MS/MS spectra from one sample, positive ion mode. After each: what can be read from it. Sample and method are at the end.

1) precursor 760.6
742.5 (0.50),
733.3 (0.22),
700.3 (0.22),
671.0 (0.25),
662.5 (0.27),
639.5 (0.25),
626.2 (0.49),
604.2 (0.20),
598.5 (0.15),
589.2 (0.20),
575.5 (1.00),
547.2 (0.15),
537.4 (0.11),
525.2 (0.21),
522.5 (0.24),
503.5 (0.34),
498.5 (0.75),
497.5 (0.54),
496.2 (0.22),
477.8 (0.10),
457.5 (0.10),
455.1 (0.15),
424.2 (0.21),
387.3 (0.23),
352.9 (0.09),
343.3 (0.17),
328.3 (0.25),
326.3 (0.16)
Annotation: Ion formula probably C42H83NO8P+. A better scan would help confirm this. Estimated probability 0.83. Retention 35.8 min. CE 35.

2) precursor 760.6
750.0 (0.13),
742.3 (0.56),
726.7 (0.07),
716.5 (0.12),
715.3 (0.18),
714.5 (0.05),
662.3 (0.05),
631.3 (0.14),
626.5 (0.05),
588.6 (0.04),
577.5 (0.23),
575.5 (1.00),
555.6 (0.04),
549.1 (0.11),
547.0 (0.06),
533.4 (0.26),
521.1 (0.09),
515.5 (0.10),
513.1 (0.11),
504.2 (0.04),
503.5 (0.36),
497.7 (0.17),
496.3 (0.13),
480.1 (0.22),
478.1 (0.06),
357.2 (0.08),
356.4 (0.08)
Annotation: Ion formula probably C42H83NO8P+. A better scan would help confirm this. Retention 35.9 min. CE 35.

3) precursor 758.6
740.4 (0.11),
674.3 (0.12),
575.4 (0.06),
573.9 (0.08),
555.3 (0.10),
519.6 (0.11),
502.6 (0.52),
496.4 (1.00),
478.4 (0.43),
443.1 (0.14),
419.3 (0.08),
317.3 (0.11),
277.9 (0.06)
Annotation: Ion formula probably C42H81NO8P+. Estimated probability 0.61. Retention 35.9 min. CE 35.

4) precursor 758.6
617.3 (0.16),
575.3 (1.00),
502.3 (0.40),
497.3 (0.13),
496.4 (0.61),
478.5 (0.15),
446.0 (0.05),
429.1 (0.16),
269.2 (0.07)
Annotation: Ion formula probably C42H81NO8P+. Retention 35.9 min. CE 35.

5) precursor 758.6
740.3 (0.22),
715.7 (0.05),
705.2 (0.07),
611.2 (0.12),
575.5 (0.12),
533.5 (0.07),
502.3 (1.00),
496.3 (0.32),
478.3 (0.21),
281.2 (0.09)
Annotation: Ion formula probably C42H81NO8P+. Retention 35.9 min. CE 35.

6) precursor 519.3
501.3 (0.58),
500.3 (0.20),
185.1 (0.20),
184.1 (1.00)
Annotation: Tentatively the lipid LPC 18:3 (C26H48NO7P, [M+H]+). The selected precursor is its M+1 isotope peak. Estimated probability 0.66. Retention 36.0 min. CE 35.

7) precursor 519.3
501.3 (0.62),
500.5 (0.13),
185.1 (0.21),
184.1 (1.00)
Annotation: Ion formula probably C26H49NO7P+. Class: Glycerophospholipids. The selected precursor is its M+1 isotope peak. Estimated probability 0.68. Retention 36.0 min. CE 35.

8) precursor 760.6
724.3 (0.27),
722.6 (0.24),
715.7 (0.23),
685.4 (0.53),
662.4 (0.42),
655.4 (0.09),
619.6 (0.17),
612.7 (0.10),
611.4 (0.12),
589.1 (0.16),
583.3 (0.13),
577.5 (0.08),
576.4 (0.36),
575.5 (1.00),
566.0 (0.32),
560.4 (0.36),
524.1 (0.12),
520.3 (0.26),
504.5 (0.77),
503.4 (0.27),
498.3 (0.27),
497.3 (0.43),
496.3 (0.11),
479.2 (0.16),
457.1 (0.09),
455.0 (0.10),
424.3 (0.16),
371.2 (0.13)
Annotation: Ion formula probably C42H83NO8P+. A better scan would help confirm this. Retention 36.1 min. CE 35.

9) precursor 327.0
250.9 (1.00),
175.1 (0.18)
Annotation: Reads as inorganic or metal-containing ion. A better scan would help confirm this. Estimated probability 0.78. Retention 36.2 min. CE 35.

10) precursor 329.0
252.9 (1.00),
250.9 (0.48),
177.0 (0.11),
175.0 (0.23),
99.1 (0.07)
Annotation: Reads as inorganic or metal-containing ion. A better scan would help confirm this. Estimated probability 0.78. Retention 36.2 min. CE 35.

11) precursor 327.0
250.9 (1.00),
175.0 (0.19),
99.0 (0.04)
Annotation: Reads as inorganic or metal-containing ion. Estimated probability 0.65. Retention 36.2 min. CE 35.

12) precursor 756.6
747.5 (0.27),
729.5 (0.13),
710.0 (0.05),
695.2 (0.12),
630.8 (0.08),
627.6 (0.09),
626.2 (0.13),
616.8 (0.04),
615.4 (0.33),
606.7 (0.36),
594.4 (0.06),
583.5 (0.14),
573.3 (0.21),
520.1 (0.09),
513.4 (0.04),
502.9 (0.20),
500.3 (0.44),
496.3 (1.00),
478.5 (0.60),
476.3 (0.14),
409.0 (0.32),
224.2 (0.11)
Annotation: Tentatively the lipid PC 34:3 (C42H78NO8P, [M+H]+). Estimated probability 0.57. Retention 36.2 min. CE 35.

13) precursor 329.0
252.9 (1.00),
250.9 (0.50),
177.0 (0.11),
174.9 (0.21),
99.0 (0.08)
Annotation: Reads as inorganic or metal-containing ion. Estimated probability 0.65. Retention 36.2 min. CE 35.

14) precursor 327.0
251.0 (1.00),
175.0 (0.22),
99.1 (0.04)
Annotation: Reads as inorganic or metal-containing ion. Estimated probability 0.65. Retention 36.3 min. CE 35.

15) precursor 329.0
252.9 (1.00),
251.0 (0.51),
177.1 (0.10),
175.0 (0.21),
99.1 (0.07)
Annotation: Reads as inorganic or metal-containing ion. Estimated probability 0.65. Retention 36.3 min. CE 35.

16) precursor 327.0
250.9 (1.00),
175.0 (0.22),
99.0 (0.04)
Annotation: Reads as inorganic or metal-containing ion. A better scan would help confirm this. Estimated probability 0.78. Retention 36.3 min. CE 35.

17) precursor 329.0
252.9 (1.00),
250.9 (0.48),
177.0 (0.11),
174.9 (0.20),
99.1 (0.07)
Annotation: Reads as inorganic or metal-containing ion. Estimated probability 0.65. Retention 36.3 min. CE 35.

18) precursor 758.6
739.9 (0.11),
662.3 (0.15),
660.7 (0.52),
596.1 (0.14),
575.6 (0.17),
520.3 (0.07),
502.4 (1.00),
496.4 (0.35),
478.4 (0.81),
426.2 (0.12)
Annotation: Ion formula probably C42H81NO8P+. Estimated probability 0.58. Retention 36.3 min. CE 35.

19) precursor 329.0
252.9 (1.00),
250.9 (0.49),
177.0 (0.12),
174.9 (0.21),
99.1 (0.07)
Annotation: Reads as inorganic or metal-containing ion. Estimated probability 0.65. Retention 36.3 min. CE 35.

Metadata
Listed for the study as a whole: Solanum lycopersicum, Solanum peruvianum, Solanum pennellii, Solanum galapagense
Mass spectrometer: LTQ-FT (Thermo Fisher Scientific)
Run details: cultivar: LA3858; organism: Solanum peruvianum; tissue: fruit
Study: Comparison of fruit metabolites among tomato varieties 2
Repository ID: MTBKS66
